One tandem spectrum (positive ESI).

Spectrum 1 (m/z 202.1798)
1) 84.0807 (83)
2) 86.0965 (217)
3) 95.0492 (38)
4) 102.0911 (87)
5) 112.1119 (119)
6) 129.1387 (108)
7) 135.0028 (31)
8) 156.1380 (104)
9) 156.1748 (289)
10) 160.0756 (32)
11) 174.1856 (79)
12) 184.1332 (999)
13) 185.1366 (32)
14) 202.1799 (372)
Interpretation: Likely formula C11H23NO2 ([M+H]+, ion C11H24NO2+). RT = 7.6 min

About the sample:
Acquired on: Q Exactive
Study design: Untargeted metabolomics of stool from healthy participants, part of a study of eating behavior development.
Method: C18 RP-UHPLC, Q Exactive, positive mode
Run type: blank
Title: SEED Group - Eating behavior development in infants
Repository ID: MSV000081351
